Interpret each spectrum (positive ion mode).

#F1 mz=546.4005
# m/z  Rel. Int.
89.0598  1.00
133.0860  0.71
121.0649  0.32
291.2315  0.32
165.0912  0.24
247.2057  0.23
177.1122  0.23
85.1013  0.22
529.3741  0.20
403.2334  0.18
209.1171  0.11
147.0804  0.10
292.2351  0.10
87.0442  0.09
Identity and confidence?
Tentatively CCCCCCCCCc1ccc(OCCOCCOCCOCCOCCOCCOCCO)cc1 or a related isomer (C29H52O8, [M+NH4]+). Estimated probability 0.52. RT = 10.7 min.
Chance of each structure for C29H52O8 [M+NH4]+: CCCCCCCCCc1ccc(OCCOCCOCCOCCOCCOCCOCCO)cc1: 0.22; CCCCCCC(C)(C)c1ccc(OCCOCCOCCOCCOCCOCCOCCO)cc1: 0.18; none of these: 0.60
Peak formulas, by exact mass: 85.1013 = C6H13+; 87.0442 = C4H7O2+; 121.0649 = C8H9O+; 147.0804 = C10H11O+; 165.0912 = C10H13O2+; 209.1171 = C12H17O3+; 247.2057 = C17H27O+; 291.2315 = C19H31O2+; 403.2334 = C20H35O8+ loss of C9H21N; 529.3741 = C29H53O8+ loss of NH3

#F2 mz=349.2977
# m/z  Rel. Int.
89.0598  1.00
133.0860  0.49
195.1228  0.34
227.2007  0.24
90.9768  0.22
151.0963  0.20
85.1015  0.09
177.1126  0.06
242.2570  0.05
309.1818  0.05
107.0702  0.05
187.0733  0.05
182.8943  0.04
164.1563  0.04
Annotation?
Not annotated. RT = 10.7 min

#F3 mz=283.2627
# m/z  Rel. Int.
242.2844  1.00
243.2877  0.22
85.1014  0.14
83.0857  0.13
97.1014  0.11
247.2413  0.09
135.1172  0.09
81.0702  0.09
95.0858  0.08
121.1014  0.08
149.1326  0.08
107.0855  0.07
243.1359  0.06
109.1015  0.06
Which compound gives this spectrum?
C18H35O2+; most likely C18H34O2 as [M+H]+. No structure assigned. Some main peaks are unassigned, so the spectrum may be mixed. RT = 10.6 min

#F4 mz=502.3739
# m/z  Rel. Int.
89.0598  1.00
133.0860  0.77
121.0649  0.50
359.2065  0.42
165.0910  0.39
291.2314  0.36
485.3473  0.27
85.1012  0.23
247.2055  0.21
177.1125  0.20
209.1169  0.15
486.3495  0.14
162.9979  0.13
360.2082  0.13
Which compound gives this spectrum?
Tentatively CCCCCCCCCc1ccc(OCCOCCOCCOCCOCCOCCO)cc1 or a related isomer (C27H48O7, [M+NH4]+). Estimated probability 0.51. RT = 10.7 min.
Chance of each structure for C27H48O7 [M+NH4]+: CCCCCCC(C)(C)c1ccc(OCCOCCOCCOCCOCCOCCO)cc1: 0.21; CCCCCCCCCc1ccc(OCCOCCOCCOCCOCCOCCO)cc1: 0.14; none of these: 0.65
Peak formulas, by exact mass: 85.1012 = C6H13+; 121.0649 = C8H9O+; 165.0910 = C10H13O2+; 209.1169 = C12H17O3+; 247.2055 = C17H27O+; 359.2065 = C18H31O7+ loss of C9H21N; 485.3473 = C27H49O7+ loss of NH3

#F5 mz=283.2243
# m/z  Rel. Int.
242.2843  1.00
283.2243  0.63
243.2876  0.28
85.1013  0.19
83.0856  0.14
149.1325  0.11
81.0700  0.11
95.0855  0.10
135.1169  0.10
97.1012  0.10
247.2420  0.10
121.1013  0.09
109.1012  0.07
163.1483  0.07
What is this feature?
Ion formula probably C15H32NaO3+. Another ion of the same compound would help confirm this. RT = 10.7 min

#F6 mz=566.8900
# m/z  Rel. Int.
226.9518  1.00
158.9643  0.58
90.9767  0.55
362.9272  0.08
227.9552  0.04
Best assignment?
Reads as inorganic or metal-containing ion. Estimated probability 0.80. RT = 10.7 min

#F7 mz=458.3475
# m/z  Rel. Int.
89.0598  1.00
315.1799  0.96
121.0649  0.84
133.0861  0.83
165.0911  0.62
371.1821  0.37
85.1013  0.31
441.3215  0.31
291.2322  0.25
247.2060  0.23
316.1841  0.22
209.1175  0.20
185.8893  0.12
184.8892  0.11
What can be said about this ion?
Tentatively CCCCCCCCCc1ccc(OCCOCCOCCOCCOCCO)cc1 or a related isomer (C25H44O6, [M+NH4]+). Estimated probability 0.51. RT = 10.7 min.
Chance of each structure for C25H44O6 [M+NH4]+: CCCCCCC(C)(C)c1ccc(OCCOCCOCCOCCOCCO)cc1: 0.28; CCCCCCCCCc1ccc(OCCOCCOCCOCCOCCO)cc1: 0.14; none of these: 0.58
Peak formulas, by exact mass: 85.1013 = C6H13+; 121.0649 = C8H9O+; 165.0911 = C10H13O2+; 209.1175 = C12H17O3+; 247.2060 = C17H27O+; 315.1799 = C16H27O6+ loss of C9H21N; 441.3215 = C25H45O6+ loss of NH3

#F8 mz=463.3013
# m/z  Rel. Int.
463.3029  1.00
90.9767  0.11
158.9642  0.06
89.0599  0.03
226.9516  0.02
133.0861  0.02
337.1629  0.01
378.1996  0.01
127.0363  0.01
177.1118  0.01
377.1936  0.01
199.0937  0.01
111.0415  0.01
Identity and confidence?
Composition C25H44NaO6+; not identified further. Another ion of the same compound would help confirm this. RT = 10.7 min

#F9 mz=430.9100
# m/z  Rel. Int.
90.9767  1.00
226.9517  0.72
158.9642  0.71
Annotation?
Reads as inorganic or metal-containing ion. Estimated probability 0.80. RT = 10.7 min

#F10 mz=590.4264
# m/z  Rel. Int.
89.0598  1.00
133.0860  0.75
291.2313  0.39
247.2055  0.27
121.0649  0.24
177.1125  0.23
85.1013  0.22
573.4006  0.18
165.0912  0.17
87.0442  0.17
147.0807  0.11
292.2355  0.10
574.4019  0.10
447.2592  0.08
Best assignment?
Tentatively CCCCCCCCCc1ccc(OCCOCCOCCOCCOCCOCCOCCOCCO)cc1 or a related isomer (C31H56O9, [M+NH4]+). Estimated probability 0.52. RT = 10.7 min.
Chance of each structure for C31H56O9 [M+NH4]+: CCCCCCCCCc1ccc(OCCOCCOCCOCCOCCOCCOCCOCCO)cc1: 0.30; CCCCCCC(C)(C)c1ccc(OCCOCCOCCOCCOCCOCCOCCOCCO)cc1: 0.20; none of these: 0.50
Peak formulas, by exact mass: 85.1013 = C6H13+; 87.0442 = C4H7O2+; 121.0649 = C8H9O+; 147.0807 = C10H11O+; 165.0912 = C10H13O2+; 247.2055 = C17H27O+; 291.2313 = C19H31O2+; 447.2592 = C22H39O9+ loss of C9H21N; 573.4006 = C31H57O9+ loss of NH3

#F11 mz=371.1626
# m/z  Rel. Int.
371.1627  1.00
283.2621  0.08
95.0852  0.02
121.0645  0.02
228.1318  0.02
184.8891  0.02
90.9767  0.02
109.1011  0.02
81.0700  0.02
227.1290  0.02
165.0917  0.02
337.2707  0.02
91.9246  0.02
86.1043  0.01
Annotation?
No confident match or formula. RT = 10.7 min

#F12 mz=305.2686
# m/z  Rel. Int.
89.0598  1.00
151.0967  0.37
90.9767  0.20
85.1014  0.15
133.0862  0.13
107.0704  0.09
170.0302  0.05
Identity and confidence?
Tentatively 2-[2-(2-undecoxyethoxy)ethoxy]ethanol, CCCCCCCCCCCOCCOCCOCCO or a related isomer (C17H36O4, [M+H]+). Likely class: Organooxygen compounds. Estimated probability 0.63. RT = 10.7 min.
Chance of each structure for C17H36O4 [M+H]+: 2-[2-(2-undecoxyethoxy)ethoxy]ethanol, CCCCCCCCCCCOCCOCCOCCO: 0.63; 2-[2-[2-(8-methyldecoxy)ethoxy]ethoxy]ethanol, CCC(C)CCCCCCCOCCOCCOCCO: 0.04; 2-[2-[2-(2-methyldecoxy)ethoxy]ethoxy]ethanol, CCCCCCCCC(C)COCCOCCOCCO: 0.03; none of these: 0.30
Peak formulas, by exact mass: 85.1014 = C6H13+; 107.0704 = C4H11O3+ loss of C13H26O; 151.0967 = C6H15O4+ loss of C11H22

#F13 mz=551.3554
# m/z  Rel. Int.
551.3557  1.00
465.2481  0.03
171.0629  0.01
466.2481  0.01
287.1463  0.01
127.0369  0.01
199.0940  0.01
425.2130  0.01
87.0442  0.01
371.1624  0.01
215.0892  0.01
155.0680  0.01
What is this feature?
C29H52NaO8+; most likely C29H52O8 as [M+Na]+. No structure assigned. A better scan would help confirm this. Estimated probability 0.91. RT = 10.7 min.
Chance of each structure for C29H52O8 [M+Na]+: CCCCCCC(C)(C)c1ccc(OCCOCCOCCOCCOCCOCCOCCO)cc1: 0.44; CCC(C)(C)CC(C)(C)c1ccc(OCCOCCOCCOCCOCCOCCOCCO)cc1 (in silico): 0.03; none of these: 0.53
Peak formulas, by exact mass: 87.0442 = C4H7O2+; 127.0369 = C4H8NaO3+; 155.0680 = C6H12NaO3+; 171.0629 = C6H12NaO4+; 199.0940 = C8H16NaO4+; 215.0892 = C8H16NaO5+; 287.1463 = C12H24NaO6+; 425.2130 = C20H34NaO8+ loss of C9H18; 465.2481 = C23H38NaO8+ loss of C6H14; 551.3557 = precursor

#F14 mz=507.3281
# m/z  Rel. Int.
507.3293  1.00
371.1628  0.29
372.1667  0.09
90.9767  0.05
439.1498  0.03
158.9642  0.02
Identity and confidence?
C27H48NaO7+; most likely C27H48O7 as [M+Na]+. No structure assigned. RT = 10.7 min

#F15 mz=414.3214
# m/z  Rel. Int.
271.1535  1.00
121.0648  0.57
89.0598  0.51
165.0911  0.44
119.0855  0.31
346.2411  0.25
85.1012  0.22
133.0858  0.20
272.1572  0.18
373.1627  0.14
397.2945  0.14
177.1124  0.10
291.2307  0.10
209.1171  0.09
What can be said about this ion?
C23H44NO5+; most likely C23H40O5 as [M+NH4]+. No structure assigned. Estimated probability 0.96. RT = 10.7 min.
Chance of each structure for C23H40O5 [M+NH4]+: CCCCCCC(C)(C)c1ccc(OCCOCCOCCOCCO)cc1: 0.30; none of these: 0.70
Peak formulas, by exact mass: 85.1012 = C6H13+; 119.0855 = C9H11+; 121.0648 = C8H9O+; 165.0911 = C10H13O2+; 209.1171 = C12H17O3+; 271.1535 = C14H23O5+ loss of C9H21N; 397.2945 = C23H41O5+ loss of NH3

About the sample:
MS platform: Q Exactive
Sample: method: positive mode; run type: blank
Project: Marine DOM Hawaii K-Bay Survey
Repository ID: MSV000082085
